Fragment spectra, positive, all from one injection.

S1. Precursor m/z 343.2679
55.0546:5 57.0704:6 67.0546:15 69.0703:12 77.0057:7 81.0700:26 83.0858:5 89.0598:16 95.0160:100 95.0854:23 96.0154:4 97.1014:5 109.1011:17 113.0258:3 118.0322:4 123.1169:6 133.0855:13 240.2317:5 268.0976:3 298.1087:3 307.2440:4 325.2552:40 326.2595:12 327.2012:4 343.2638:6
Tentative composition C20H39O2S+. Observed at 4.5 min.
Ranked candidates for C20H38O2S [M+H]+: 0.16 CCCCCC=CCC=CCCCCCCCCS(=O)CCO (in silico); 0.84 not listed
Fragment ions: 55.0546 C4H7+; 57.0704 C4H9+; 67.0546 C5H7+; 69.0703 C5H9+; 77.0057 C2H5OS+; 81.0700 C6H9+; 83.0858 C6H11+; 95.0160 C2H7O2S+; 95.0854 C7H11+; 97.1014 C7H13+; 109.1011 C8H13+; 123.1169 C9H15+; 325.2552 C20H37OS+; 343.2638 C20H39O2S+ precursor

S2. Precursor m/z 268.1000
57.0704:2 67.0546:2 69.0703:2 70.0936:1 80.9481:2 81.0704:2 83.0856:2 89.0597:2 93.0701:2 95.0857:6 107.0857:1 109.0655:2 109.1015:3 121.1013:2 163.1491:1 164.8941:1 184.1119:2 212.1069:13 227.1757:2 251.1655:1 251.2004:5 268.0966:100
Low-mass fragments fit 121.1013 C9H13+, 109.1015 C8H13+, 109.0655 C7H9O+, 107.0857 C8H11+, 95.0857 C7H11+, 93.0701 C7H9+, 89.0597 C4H9O2+, 83.0856 C6H11+, 81.0704 C6H9+, 69.0703 C5H9+, 67.0546 C5H7+, 57.0704 C4H9+. Observed at 4.6 min.

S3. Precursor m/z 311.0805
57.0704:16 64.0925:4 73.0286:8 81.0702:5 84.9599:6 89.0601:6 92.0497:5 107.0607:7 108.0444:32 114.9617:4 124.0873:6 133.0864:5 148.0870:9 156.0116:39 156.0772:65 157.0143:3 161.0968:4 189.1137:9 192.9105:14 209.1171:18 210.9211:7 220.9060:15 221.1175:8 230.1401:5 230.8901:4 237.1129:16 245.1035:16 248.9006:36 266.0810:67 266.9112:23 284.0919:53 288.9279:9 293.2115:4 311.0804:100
Tentatively Sulfadimethoxine, COc1cc(NS(=O)(=O)c2ccc(N)cc2)nc(OC)n1 (C12H14N4O4S, [M+H]+). Observed at 4.6 min.
Ranked candidates for C12H14N4O4S [M+H]+: 0.65 Sulfadimethoxine, COc1cc(NS(=O)(=O)c2ccc(N)cc2)nc(OC)n1; 0.19 sulphamoprine, COc1cc(OC)nc(NS(=O)(=O)c2ccc(N)cc2)n1; 0.07 Sulfadoxine, COc1ncnc(NS(=O)(=O)c2ccc(N)cc2)c1OC; 0.09 not listed
Fragment ions: 57.0704 C4H9+; 73.0286 C3H5O2+; 81.0702 C6H9+; 89.0601 C4H9O2+; 92.0497 C6H6N+; 107.0607 C6H7N2+; 108.0444 C6H6NO+; 124.0873 C6H10N3+; 148.0870 C8H10N3+; 156.0116 C6H6NO2S+; 156.0772 C6H10N3O2+; 189.1137 C10H13N4+; 209.1171 C10H15N3O2+•; 221.1175 C11H15N3O2+•; 237.1129 C11H15N3O3+•; 245.1035 C12H13N4O2+; 311.0804 C12H15N4O4S+ precursor

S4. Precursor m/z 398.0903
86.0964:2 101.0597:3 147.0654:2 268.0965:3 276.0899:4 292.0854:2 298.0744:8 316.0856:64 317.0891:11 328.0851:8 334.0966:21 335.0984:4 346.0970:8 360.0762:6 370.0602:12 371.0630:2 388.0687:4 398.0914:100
Mass differences fit C2H4 to 370.0602. Ranked ion formulas (unconfirmed): C17H20NO8S+ 0.60. Under C17H20NO8S+: fragments: 370.0602 C15H16NO8S+, 360.0762 C14H18NO8S+, 328.0851 C14H18NO6S+, 316.0856 C13H18NO6S+, 298.0744 C13H16NO5S+, 268.0965 C16H14NO3+. Observed at 4.7 min.

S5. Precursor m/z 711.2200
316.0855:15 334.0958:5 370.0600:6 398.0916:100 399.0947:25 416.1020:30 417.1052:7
Ranked ion formulas (unconfirmed): C26H39N4O19+ 0.09. Observed at 4.7 min.

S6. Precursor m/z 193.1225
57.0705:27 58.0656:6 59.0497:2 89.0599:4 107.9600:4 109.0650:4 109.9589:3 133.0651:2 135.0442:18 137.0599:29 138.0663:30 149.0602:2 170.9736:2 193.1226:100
Likely formula C12H16O2 ([M+H]+, ion C12H17O2+). Observed at 4.5 min.
Fragment ions: 57.0705 C4H9+; 59.0497 C3H7O+; 109.0650 C7H9O+; 133.0651 C9H9O+; 135.0442 C8H7O2+; 137.0599 C8H9O2+; 149.0602 C9H9O2+; 193.1226 C12H17O2+ precursor

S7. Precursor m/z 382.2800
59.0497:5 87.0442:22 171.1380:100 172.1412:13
Tentatively CCCCCCCC(=O)OCCOCCOCCOCCOCCO (C18H36O7, [M+NH4]+). Likely class: Fatty Acyls. Observed at 4.5 min.
Ranked candidates for C18H36O7 [M+NH4]+: 0.67 CCCCCCCC(=O)OCCOCCOCCOCCOCCO; 0.33 not listed
Fragment ions: 59.0497 C3H7O+; 87.0442 C4H7O2+; 171.1380 C10H19O2+

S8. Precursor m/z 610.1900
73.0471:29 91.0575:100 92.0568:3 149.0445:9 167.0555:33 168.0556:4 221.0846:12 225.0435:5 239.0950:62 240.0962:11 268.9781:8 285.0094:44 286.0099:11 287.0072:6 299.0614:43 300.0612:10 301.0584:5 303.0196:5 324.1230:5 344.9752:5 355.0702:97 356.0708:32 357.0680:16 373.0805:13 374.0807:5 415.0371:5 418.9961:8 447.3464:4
Reads as siloxane background ion. Observed at 4.6 min.

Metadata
MS platform: Q Exactive
Study design: Data set from a Q Exactive LC-MS/MS study of a cyclic peptide natural product, 94NPD2, which is similar to veraguamides. The runs include the sample, related fraction, blanks and a standard mix; no comparison between biological conditions is designed.
Preparation in this study: Thermo Vanquish UHPLC coupled to Q Exactive, data-dependent acquisition, positive ionisation mode.
Method: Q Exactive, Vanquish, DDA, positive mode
Material: standard mix
Run type: standard
Dataset: cyclic peptide 94NPD2 - positive mode
Tags: gnps
